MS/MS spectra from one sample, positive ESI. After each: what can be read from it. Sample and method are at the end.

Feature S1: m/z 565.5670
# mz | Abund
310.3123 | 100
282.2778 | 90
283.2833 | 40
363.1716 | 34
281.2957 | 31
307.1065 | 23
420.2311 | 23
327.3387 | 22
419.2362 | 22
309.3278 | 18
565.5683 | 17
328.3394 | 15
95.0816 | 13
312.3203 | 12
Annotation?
Best ion formula, uncertain: C36H73N2O2+. tR 624 s.

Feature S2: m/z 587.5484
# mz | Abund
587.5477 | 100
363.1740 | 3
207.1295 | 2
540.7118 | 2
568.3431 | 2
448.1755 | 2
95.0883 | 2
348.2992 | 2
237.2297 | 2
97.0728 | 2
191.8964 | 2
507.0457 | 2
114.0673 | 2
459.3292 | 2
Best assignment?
Best ion formula, uncertain: C36H72N2NaO2+. This ion alone may not settle the call. tR 622 s.

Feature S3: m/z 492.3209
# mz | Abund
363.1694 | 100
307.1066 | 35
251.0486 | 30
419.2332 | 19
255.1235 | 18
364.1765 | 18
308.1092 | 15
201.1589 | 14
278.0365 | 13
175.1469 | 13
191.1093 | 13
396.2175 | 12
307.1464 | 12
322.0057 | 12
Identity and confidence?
Best ion formula, uncertain: C30H42N3O3+. tR 493 s.
Assigned peaks: 175.1469 = C13H19+ | 201.1589 = C10H21N2O2+ | 307.1066 = C18H15N2O3+ | 363.1694 = C22H23N2O3+ | 419.2332 = C26H31N2O3+

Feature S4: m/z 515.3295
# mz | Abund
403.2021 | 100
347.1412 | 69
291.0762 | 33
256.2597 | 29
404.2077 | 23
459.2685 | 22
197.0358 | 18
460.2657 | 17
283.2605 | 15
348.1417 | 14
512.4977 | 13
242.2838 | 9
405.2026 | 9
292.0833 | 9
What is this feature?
Ion C31H48O4P+, likely [M+H]+ of C31H47O4P; structure open. tR 575 s.
Possible structures for C31H47O4P [M+H]+ (probability): 0.06 CC(=O)CP(=O)(Oc1ccc(C(C)(C)C)cc1C(C)(C)C)Oc1ccc(C(C)(C)C)cc1C(C)(C)C (in silico) | 0.06 CC(C)(C)c1cc2c(c(C(C)(C)C)c1)OP(=O)(O)Oc1c(cc(C(C)(C)C)cc1C(C)(C)C)CCC2 | 0.88 other
Assigned peaks: 197.0358 = C9H10O3P+ | 291.0762 = C15H16O4P+ | 347.1412 = C19H24O4P+ | 403.2021 = C23H32O4P+

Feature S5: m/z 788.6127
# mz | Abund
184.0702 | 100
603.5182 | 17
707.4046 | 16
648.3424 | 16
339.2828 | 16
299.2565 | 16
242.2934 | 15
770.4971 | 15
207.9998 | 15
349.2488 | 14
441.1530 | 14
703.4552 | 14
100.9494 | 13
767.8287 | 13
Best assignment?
Best ion formula, uncertain: C44H87NO8P+. tR 482 s.

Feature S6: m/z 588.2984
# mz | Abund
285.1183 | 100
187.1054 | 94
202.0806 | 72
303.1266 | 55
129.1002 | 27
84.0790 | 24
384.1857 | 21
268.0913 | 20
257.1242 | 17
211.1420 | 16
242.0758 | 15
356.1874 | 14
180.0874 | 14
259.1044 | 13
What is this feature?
Ion C24H42N7O10+, likely [M+H]+ of C24H41N7O10; structure open. A better scan would help confirm this. tR 150 s.
Assigned peaks: 202.0806 = C7H12N3O4+

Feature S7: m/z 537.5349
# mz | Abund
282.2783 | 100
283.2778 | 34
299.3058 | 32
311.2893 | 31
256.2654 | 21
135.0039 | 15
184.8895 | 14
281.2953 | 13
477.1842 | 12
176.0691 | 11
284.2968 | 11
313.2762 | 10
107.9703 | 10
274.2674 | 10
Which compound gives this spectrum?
Ion C34H69N2O2+, likely [M+H]+ of C34H68N2O2; structure open. tR 671 s.

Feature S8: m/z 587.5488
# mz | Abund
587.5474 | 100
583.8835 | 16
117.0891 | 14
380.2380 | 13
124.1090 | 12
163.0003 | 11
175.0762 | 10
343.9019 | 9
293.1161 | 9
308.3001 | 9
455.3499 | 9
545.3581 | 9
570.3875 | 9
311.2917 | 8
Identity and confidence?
Best ion formula, uncertain: C36H72N2NaO2+. This ion alone may not settle the call. tR 654 s.

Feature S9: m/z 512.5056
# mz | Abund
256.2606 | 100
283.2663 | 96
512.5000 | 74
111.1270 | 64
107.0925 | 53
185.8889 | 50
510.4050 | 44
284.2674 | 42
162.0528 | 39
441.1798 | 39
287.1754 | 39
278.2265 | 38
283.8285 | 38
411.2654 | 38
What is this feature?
Best ion formula, uncertain: C32H66NO3+. Much of the strong signal is not assigned to this ion. tR 711 s.

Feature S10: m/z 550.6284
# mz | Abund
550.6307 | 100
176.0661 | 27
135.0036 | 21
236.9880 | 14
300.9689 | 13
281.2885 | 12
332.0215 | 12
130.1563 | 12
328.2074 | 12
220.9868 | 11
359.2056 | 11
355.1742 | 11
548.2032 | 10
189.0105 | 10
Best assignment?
Best ion formula, uncertain: C38H80N+. Much of the strong signal is not assigned to this ion. tR 729 s.

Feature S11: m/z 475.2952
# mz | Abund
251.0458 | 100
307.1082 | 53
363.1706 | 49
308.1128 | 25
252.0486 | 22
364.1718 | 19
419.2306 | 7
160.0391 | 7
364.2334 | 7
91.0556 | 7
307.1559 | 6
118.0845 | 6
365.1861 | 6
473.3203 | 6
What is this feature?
Best ion formula, uncertain: C28H44O4P+. A better scan would help confirm this. tR 496 s.
Possible structures for C28H43O4P [M+H]+ (probability): 0.15 CC(C)(C)CC(C)(C)c1ccc(OP(=O)(O)Oc2ccc(C(C)(C)CC(C)(C)C)cc2)cc1 | 0.04 bis(2,4-ditert-butylphenyl) hydrogen phosphate, CC(C)(C)c1ccc(OP(=O)(O)Oc2ccc(C(C)(C)C)cc2C(C)(C)C)c(C(C)(C)C)c1 | 0.81 other
Assigned peaks: 251.0458 = C12H12O4P+ | 307.1082 = C16H20O4P+ | 363.1706 = C20H28O4P+ | 365.1861 = C20H30O4P+ | 419.2306 = C24H36O4P+

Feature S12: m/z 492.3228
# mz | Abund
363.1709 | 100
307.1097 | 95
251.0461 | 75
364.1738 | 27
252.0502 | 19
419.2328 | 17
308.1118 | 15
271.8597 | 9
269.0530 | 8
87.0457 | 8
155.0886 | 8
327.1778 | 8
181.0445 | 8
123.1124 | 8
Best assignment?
Best ion formula, uncertain: C28H47NO4P+. This ion alone may not settle the call. tR 500 s.
Assigned peaks: 251.0461 = C12H12O4P+ | 307.1097 = C16H20O4P+ | 363.1709 = C20H28O4P+ | 419.2328 = C24H36O4P+

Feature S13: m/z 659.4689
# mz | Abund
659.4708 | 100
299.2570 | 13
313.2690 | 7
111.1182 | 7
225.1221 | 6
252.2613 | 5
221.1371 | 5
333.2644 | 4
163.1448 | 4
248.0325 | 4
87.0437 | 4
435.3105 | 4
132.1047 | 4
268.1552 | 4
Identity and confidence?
Best ion formula, uncertain: C34H68NaO10+. This ion alone may not settle the call. tR 572 s.

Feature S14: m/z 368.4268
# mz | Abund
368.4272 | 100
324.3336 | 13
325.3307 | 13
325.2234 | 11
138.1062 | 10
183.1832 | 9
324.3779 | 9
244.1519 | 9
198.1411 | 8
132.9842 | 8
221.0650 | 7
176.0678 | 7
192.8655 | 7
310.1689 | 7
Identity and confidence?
Best ion formula, uncertain: C25H54N+. A better scan would help confirm this. tR 720 s.

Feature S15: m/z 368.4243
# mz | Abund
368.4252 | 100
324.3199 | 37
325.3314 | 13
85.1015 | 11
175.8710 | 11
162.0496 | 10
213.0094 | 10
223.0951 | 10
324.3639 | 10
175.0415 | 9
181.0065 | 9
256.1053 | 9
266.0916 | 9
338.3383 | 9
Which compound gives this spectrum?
Best ion formula, uncertain: C25H54N+. A better scan would help confirm this. tR 689 s.

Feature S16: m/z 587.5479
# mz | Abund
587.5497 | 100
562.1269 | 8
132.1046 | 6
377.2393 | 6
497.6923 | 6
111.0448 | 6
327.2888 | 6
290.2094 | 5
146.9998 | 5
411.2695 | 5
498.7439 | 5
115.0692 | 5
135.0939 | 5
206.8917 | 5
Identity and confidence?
Best ion formula, uncertain: C36H72N2NaO2+. This ion alone may not settle the call. tR 615 s.

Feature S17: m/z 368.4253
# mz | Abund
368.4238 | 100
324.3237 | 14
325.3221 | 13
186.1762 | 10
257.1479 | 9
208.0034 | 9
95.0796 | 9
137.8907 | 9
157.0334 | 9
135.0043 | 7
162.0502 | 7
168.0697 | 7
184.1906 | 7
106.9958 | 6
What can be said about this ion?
Best ion formula, uncertain: C25H54N+. A better scan would help confirm this. tR 705 s.

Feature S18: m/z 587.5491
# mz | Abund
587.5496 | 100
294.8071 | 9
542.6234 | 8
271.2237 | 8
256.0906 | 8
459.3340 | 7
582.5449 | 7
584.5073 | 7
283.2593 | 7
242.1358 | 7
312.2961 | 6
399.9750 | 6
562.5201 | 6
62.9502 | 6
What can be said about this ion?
Best ion formula, uncertain: C36H72N2NaO2+. This ion alone may not settle the call. tR 659 s.

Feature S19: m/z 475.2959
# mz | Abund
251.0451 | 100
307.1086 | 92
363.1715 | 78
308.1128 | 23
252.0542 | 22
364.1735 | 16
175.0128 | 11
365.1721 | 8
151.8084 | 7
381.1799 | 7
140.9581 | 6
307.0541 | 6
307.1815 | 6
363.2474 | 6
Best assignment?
Ion C28H44O4P+, likely [M+H]+ of C28H43O4P; structure open. A better scan would help confirm this. tR 497 s.
Possible structures for C28H43O4P [M+H]+ (probability): 0.15 CC(C)(C)CC(C)(C)c1ccc(OP(=O)(O)Oc2ccc(C(C)(C)CC(C)(C)C)cc2)cc1 | 0.12 bis(4-tert-butylphenyl) 2-ethylhexyl phosphate, CCCCC(CC)COP(=O)(Oc1ccc(C(C)(C)C)cc1)Oc1ccc(C(C)(C)C)cc1 | 0.05 bis(2,4-ditert-butylphenyl) hydrogen phosphate, CC(C)(C)c1ccc(OP(=O)(O)Oc2ccc(C(C)(C)C)cc2C(C)(C)C)c(C(C)(C)C)c1 | 0.04 bis(4-octylphenyl) hydrogen phosphate, CCCCCCCCc1ccc(OP(=O)(O)Oc2ccc(CCCCCCCC)cc2)cc1 | 0.64 other
Assigned peaks: 251.0451 = C12H12O4P+ | 307.1086 = C16H20O4P+ | 363.1715 = C20H28O4P+

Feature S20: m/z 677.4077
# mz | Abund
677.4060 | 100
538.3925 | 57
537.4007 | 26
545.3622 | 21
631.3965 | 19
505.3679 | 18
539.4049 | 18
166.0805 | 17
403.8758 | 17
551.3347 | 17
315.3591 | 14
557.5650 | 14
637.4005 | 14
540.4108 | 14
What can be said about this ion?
Neutral losses: CH2O2 to 631.3965, C5H8O4 to 545.3622. tR 768 s.

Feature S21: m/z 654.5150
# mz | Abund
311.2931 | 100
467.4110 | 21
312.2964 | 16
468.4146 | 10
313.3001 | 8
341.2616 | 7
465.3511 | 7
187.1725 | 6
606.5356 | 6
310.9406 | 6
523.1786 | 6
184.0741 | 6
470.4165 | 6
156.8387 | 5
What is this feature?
Ion C34H72NO10+, likely [M+NH4]+ of C34H68O10; structure open. A better scan would help confirm this. tR 572 s.
Possible structures for C34H68O10 [M+NH4]+ (probability): 0.27 CCCCCCCCCCCCCCCCCC(=O)OCCOCCOCCOCCOCCOCCOCCOCCO | 0.73 other
Assigned peaks: 184.0741 = C12H10NO+ | 311.2931 = C20H39O2+

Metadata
Organism listed for the study: Homo sapiens
Instrument: maXis
Preparation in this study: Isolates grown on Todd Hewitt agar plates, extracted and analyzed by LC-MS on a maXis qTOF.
Medium: Todd Hewitt agar
Material: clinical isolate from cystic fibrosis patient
Dataset: CF Strains Todd Hewitt Agar
Keywords: Cystic fibrosis, bacterial isolates
